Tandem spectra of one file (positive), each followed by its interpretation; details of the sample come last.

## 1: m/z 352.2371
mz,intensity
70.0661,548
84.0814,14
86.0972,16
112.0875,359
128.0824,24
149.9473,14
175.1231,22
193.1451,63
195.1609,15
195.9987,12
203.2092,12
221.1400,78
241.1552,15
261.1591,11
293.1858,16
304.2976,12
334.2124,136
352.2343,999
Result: By mass alone: 70.0661 C4H8N+. RT 1260 s.

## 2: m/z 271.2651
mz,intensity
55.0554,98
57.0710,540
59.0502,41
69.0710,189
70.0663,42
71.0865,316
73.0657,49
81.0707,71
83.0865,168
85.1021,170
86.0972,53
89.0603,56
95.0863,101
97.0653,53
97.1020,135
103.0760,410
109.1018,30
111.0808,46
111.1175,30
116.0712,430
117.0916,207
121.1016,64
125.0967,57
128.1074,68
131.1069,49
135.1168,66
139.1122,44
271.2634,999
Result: By mass alone: 111.1175 C8H15+, 97.1020 C7H13+, 89.0603 C4H9O2+, 85.1021 C6H13+, 83.0865 C6H11+, 71.0865 C5H11+, 70.0663 C4H8N+, 69.0710 C5H9+, 59.0502 C3H7O+, 57.0710 C4H9+, 55.0554 C4H7+. RT 1263 s.

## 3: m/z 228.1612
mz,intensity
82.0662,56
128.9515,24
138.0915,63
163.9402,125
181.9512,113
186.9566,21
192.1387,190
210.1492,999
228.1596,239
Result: By mass alone: 82.0662 C5H8N+. RT 1260 s.

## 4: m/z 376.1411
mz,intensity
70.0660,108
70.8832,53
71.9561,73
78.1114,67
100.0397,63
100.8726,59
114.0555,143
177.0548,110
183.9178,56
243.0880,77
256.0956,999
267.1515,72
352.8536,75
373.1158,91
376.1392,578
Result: By mass alone: 70.0660 C4H8N+. RT 1249 s.

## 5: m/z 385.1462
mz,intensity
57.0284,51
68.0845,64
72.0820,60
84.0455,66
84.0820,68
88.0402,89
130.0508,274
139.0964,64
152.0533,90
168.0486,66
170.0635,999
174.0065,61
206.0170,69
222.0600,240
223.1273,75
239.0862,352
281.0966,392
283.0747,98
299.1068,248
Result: By mass alone: 88.0402 C3H6NO2+, 84.0820 C5H10N+, 84.0455 C4H6NO+, 72.0820 C4H10N+. RT 1252 s.

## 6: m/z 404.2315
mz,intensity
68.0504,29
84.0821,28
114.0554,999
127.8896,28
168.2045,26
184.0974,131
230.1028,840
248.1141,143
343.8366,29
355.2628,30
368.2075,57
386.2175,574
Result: Unassigned. RT 1258 s.

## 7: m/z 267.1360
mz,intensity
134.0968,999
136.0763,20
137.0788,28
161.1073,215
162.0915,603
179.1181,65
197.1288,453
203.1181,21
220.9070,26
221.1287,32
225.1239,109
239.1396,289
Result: Not annotated. RT 1261 s.

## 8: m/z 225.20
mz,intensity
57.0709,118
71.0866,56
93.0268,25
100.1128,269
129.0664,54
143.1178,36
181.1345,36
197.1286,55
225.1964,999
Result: Not annotated. RT 1242 s.

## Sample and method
Sample origin: Streptomyces coelicolor
Acquired on: Diones UltiMate 3000
Preparation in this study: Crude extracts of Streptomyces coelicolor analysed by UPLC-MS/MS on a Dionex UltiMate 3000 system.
Title: Streptomyces data August 2019
